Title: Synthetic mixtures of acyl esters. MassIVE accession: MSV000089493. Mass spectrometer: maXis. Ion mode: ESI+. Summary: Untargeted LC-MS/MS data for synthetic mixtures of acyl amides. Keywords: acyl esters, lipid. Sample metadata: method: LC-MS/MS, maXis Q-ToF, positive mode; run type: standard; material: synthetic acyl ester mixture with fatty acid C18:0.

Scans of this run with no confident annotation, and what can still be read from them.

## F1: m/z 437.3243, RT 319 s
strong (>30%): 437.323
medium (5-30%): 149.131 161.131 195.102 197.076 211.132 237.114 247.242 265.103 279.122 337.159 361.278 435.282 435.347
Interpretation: Best ion formula, uncertain: C24H46NaO5+. This ion alone may not settle the call.

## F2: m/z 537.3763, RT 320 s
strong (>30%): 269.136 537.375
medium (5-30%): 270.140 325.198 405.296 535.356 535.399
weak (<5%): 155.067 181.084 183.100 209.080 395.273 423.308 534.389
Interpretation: Peaks explained: 405.296 C23H42NaO4+, 325.198 C16H30NaO5+, 269.136 C12H22NaO5+, 209.080 C11H13O4+. Best ion formula, uncertain: C29H54NaO7+. Confidence 0.83.

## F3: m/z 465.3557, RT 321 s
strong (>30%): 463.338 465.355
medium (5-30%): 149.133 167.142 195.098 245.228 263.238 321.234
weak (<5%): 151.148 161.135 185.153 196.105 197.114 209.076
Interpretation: Best ion formula, uncertain: C28H49O5+. A better scan would help confirm this.

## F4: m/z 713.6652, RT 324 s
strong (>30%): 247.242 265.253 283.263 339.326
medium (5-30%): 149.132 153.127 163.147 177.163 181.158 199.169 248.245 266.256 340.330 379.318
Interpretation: Fragment formulas: 339.326 C22H43O2+, 265.253 C18H33O+. Best ion formula, uncertain: C44H89O6+. Likely class: Fatty Acyls. Confidence 0.81.

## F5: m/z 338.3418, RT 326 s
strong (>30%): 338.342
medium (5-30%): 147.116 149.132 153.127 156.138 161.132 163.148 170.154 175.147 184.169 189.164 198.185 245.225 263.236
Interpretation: Peaks explained: 170.154 C10H20NO+, 156.138 C9H18NO+, 147.116 C11H15+. Likely the lipid FA 22:1 amide (C22H43NO, [M+H]+). Confidence 0.81.

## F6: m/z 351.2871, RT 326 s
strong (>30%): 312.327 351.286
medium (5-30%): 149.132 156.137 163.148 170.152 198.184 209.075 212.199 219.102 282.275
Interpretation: Ion formula C20H40NaO3+; adduct and structure open. This ion alone may not settle the call.

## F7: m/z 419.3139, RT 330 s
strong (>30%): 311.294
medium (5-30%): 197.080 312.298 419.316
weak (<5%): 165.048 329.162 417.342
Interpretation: Likely formula C24H44O4 ([M+Na]+, ion C24H44NaO4+). A better scan would help confirm this. Confidence 0.70.
Possible structures for C24H44O4 [M+Na]+ (probability): 3-[(Z)-dodec-5-enoyl]oxydodecanoic acid, CCCCCCC=CCCCC(=O)OC(CCCCCCCCC)CC(=O)O 0.18; 3-decanoyloxytetradec-7-enoic acid, CCCCCCC=CCCCC(CC(=O)O)OC(=O)CCCCCCCCC 0.08; 12-hexanoyloxyoctadec-9-enoic acid, CCCCCCC(CC=CCCCCCCCC(=O)O)OC(=O)CCCCC 0.03; not listed 0.71

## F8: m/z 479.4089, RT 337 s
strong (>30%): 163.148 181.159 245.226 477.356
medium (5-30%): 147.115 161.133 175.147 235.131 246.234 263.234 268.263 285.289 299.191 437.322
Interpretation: Assigned ions: 245.226 C18H29+, 181.159 C12H21O+, 163.148 C12H19+. Ion formula C30H55O4+; adduct and structure open.

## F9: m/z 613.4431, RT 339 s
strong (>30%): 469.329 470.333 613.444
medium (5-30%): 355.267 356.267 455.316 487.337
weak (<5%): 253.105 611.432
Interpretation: Main product ions: 487.337 C28H48NaO5+, 469.329 C28H46NaO4+. Best ion formula, uncertain: C36H62NaO6+. Confidence 0.81.

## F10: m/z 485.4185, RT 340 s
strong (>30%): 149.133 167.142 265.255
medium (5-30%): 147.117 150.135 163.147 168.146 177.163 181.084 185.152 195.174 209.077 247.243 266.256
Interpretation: Small ions: 163.147 C12H19+, 149.133 C11H17+, 147.117 C11H15+. Formula: undetermined. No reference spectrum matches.

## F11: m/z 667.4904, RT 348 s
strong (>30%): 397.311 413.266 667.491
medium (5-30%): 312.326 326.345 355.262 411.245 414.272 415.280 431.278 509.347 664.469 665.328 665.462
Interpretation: Peaks explained: 415.280 C24H40NaO4+, 413.266 C24H38NaO4+, 397.311 C27H41O2+. Best ion formula, uncertain: C40H68NaO6+. Confidence 0.67.

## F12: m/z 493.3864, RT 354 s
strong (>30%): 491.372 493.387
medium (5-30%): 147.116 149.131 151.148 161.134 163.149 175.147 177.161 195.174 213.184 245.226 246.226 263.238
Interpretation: Small ions: 163.149 C12H19+, 151.148 C11H19+. Formula: undetermined. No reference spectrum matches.

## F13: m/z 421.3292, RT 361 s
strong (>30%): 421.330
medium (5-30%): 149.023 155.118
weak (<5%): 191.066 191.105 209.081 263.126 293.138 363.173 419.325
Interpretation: Ion formula C24H46NaO4+; adduct and structure open. This ion alone may not settle the call.

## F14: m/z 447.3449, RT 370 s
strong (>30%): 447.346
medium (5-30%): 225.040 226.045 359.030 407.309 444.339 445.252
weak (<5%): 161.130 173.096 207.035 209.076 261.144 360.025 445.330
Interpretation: Ion formula C26H48NaO4+; adduct and structure open. This ion alone may not settle the call.

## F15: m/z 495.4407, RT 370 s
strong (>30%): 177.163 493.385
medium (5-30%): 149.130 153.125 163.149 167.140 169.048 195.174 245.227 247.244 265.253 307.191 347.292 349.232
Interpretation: Fragments: 265.253 C18H33O+, 245.227 C18H29+, 195.174 C13H23O+, 177.163 C13H21+, 163.149 C12H19+. Ion formula C31H59O4+; adduct and structure open.

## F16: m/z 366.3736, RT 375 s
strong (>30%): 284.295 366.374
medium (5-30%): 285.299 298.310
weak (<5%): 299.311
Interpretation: Neutral losses: C5H8 to 298.310. Peaks explained: 298.310 C19H40NO+, 284.295 C18H38NO+. [M+H]+ of C24H47NO; a weak lead is N-cyclohexyloctadecanamide, CCCCCCCCCCCCCCCCCC(=O)NC1CCCCC1 or something close to it. Confidence 0.62.
Possible structures for C24H47NO [M+H]+ (probability): N-cyclohexyloctadecanamide, CCCCCCCCCCCCCCCCCC(=O)NC1CCCCC1 0.62; not listed 0.38

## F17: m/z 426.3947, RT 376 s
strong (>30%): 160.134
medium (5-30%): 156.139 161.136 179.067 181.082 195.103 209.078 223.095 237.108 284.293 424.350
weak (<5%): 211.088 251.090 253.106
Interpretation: Ion formula C26H52NO3+; adduct and structure open. A better scan would help confirm this. Confidence 0.91.

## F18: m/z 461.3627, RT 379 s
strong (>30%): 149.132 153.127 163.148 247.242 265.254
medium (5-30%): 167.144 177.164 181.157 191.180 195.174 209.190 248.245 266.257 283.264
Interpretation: Main product ions: 265.254 C18H33O+, 247.242 C18H31+. Likely formula C29H48O4 ([M+H]+, ion C29H49O4+). Confidence 0.76.

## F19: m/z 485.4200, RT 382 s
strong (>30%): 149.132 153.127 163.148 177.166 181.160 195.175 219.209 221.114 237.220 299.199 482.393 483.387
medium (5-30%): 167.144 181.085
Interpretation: Assigned ions: 237.220 C16H29O+, 195.175 C13H23O+, 163.148 C12H19+, 153.127 C10H17O+. Best ion formula, uncertain: C29H57O5+.

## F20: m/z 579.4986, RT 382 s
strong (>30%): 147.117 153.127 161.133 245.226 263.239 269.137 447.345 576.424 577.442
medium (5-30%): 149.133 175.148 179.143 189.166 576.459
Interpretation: Peaks explained: 269.137 C14H21O5+, 245.226 C18H29+, 161.133 C12H17+. [M+H]+ of C36H66O5; a weak lead is CCCCCCC(O)CC=CCCCCCCCC(=O)OC(CC=CCCCCCCCC(=O)O)CCCCCC or something close to it. Likely class: Fatty Acyls. Confidence 0.52.
Possible structures for C36H66O5 [M+H]+ (probability): CCCCCCC(O)CC=CCCCCCCCC(=O)OC(CC=CCCCCCCCC(=O)O)CCCCCC 0.10; CCCCCCC(CC=CCCCCCCCC(=O)O)OC(CC=CCCCCCCCC(=O)O)CCCCCC 0.07; CCCCCC=CCC(CCCCCCCCC(=O)O)OC(CC=CCCCCC)CCCCCCCCC(=O)O 0.05; 10-[(Z)-10-hydroxyoctadec-12-enoyl]oxyoctadec-12-enoic acid, CCCCCC=CCC(O)CCCCCCCCC(=O)OC(CC=CCCCCC)CCCCCCCCC(=O)O 0.04; CCCCCC=CCCC(CCCCCCCC(=O)O)OC(CCC=CCCCCC)CCCCCCCC(=O)O 0.03; not listed 0.71

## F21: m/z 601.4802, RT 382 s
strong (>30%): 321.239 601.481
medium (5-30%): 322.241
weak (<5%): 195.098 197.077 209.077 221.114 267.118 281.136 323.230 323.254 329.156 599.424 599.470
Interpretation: Peaks explained: 321.239 C18H34NaO3+, 197.077 C8H14NaO4+. Best ion formula, uncertain: C36H66NaO5+. Confidence 0.61.

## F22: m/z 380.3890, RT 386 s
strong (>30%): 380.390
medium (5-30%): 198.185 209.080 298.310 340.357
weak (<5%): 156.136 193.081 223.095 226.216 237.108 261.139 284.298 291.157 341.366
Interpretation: Main product ions: 340.357 C22H46NO+, 298.310 C19H40NO+. Likely formula C25H49NO ([M+H]+, ion C25H50NO+).

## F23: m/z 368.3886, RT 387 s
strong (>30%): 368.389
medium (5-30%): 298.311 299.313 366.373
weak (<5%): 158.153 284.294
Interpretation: Assigned ions: 298.311 C19H40NO+, 284.294 C18H38NO+, 158.153 C9H20NO+. Likely formula C24H49NO ([M+H]+, ion C24H50NO+). Likely class: Fatty Acyls. Confidence 0.94.
Possible structures for C24H49NO [M+H]+ (probability): amylamine-C19:0, CCCCCCCCCCCCCCCCCCC(=O)NCCCCC 0.13; CCCCCCCCCCCCCCCCCCC(=O)NCCC(C)C (in silico) 0.04; CCCCCCCCCCCCCCCCCCC(=O)NCC(C)CC (in silico) 0.03; not listed 0.80

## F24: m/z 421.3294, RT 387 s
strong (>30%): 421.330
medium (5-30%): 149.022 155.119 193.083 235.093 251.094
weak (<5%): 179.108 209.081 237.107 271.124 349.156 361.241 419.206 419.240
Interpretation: Best ion formula, uncertain: C24H46NaO4+. This ion alone may not settle the call.

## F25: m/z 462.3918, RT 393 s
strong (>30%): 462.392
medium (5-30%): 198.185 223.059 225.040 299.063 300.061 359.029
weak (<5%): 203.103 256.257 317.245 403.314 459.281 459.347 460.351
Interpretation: Ion formula C27H53NNaO3+; adduct and structure open. This ion alone may not settle the call.

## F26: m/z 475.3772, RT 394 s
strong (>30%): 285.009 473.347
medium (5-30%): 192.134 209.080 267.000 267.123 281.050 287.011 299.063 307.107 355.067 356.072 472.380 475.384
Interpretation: Best ion formula, uncertain: C28H52NaO4+. This ion alone may not settle the call. Some main peaks are unassigned, so the spectrum may be mixed.

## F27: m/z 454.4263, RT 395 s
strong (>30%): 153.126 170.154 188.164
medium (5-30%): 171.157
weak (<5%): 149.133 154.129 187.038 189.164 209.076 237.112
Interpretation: Likely formula C28H55NO3 ([M+H]+, ion C28H56NO3+). Likely class: Fatty Acyls. A better scan would help confirm this. Confidence 0.89.
Possible structures for C28H55NO3 [M+H]+ (probability): 12-(hexadecanoylamino)dodecanoic acid, CCCCCCCCCCCCCCCC(=O)NCCCCCCCCCCCC(=O)O 0.12; not listed 0.88

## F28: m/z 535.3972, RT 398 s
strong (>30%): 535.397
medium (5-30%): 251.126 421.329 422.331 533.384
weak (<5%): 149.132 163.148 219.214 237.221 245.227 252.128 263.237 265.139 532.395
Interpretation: Fragment formulas: 263.237 C18H31O+, 251.126 C12H20NaO4+, 245.227 C18H29+. Best ion formula, uncertain: C30H56NaO6+. Confidence 0.57.

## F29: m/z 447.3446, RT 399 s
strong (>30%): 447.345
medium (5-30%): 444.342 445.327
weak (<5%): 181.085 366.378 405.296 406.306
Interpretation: Reads as siloxane background ion. A better scan would help confirm this. Confidence 0.93.
